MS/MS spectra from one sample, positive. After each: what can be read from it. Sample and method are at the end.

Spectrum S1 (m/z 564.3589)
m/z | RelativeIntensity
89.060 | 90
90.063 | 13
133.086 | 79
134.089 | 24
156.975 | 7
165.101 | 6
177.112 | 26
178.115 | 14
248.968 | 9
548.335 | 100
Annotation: Ion formula C24H54NO13+; adduct and structure open. Likely class: Organooxygen compounds. A better scan would help confirm this. It comes off at 361 s.

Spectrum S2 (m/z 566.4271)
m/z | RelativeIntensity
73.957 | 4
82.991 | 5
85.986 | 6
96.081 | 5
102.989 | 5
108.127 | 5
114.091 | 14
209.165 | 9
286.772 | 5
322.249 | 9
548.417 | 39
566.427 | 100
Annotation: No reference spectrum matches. Formula: undetermined. Neutral losses: H2O to 548.417. By mass alone: 114.091 C6H12NO+, 96.081 C6H10N+. It comes off at 369 s.

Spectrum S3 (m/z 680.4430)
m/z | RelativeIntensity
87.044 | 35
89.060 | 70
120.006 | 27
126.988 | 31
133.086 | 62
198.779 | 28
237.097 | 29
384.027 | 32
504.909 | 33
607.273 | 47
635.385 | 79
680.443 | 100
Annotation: Fragment formulas: 635.385 C28H59O15+, 237.097 C9H17O7+, 133.086 C6H13O3+, 126.988 CH3O7+, 89.060 C4H9O2+, 87.044 C4H7O2+. C30H66NO15+; most likely C30H62O15 as [M+NH4]+. No structure assigned. It comes off at 378 s.
Chance of each structure for C30H62O15 [M+NH4]+: OCCOCCOCCOCCOCCOCCOCCCCOCCOCCOCCOCCOCCOCCOCCO 42% | other 58%

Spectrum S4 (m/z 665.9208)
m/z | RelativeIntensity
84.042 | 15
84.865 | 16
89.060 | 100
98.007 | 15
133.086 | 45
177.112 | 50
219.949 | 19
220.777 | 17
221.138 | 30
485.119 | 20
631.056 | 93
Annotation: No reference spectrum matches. Formula: undetermined. By mass alone: 133.086 C6H13O3+, 89.060 C4H9O2+. It comes off at 384 s.

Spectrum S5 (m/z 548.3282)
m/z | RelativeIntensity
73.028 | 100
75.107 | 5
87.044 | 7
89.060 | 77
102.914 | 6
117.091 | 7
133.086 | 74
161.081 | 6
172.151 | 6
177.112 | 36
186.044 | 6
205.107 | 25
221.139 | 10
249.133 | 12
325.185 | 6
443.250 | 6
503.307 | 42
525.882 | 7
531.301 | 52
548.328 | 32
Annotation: Main product ions: 531.301 C23H47O13+, 133.086 C6H13O3+, 89.060 C4H9O2+, 73.028 C3H5O2+. C23H50NO13+; most likely C23H46O13 as [M+NH4]+. No structure assigned. Likely class: Carboxylic acids and derivatives. It comes off at 384 s.
Chance of each structure for C23H46O13 [M+NH4]+: O=COCCOCCOCCOCCOCCOCCOCCOCCOCCOCCOCCO (in silico) 20% | other 80%

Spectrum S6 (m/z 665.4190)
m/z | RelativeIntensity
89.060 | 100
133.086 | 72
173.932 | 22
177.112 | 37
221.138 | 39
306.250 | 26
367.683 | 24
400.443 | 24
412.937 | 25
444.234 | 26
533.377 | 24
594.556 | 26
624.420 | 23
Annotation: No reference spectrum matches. Formula: undetermined. Neutral losses: C5H8O4 to 533.377. By mass alone: 133.086 C6H13O3+, 89.060 C4H9O2+. It comes off at 396 s.

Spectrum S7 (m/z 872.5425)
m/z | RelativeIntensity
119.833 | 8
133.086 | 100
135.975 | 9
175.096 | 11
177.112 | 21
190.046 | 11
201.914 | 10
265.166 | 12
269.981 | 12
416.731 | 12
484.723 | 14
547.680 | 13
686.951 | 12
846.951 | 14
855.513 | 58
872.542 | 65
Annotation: Main product ions: 855.513 C38H79O20+, 177.112 C8H17O4+, 133.086 C6H13O3+. Tentative composition C38H82NO20+. It comes off at 408 s.
Chance of each structure for C38H78O20 [M+NH4]+: OCCOCCOCCOCCOCCOCCOCCOCCOCCOCCOCCOCCOCCOCCOCCOCCOCCOCCOCCO 43% | other 57%

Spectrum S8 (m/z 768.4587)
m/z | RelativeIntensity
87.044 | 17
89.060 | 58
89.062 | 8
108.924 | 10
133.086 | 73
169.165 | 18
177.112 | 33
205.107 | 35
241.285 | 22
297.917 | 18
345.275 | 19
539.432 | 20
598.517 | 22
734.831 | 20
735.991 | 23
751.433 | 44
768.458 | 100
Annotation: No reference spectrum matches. Formula: undetermined. By mass alone: 133.086 C6H13O3+, 89.060 C4H9O2+, 87.044 C4H7O2+. It comes off at 420 s.

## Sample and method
Instrument: Orbitrap Fusion Lumos
This injection: method: C18 reverse phase, positive ESI, Orbitrap Fusion Lumos; run type: blank
Project: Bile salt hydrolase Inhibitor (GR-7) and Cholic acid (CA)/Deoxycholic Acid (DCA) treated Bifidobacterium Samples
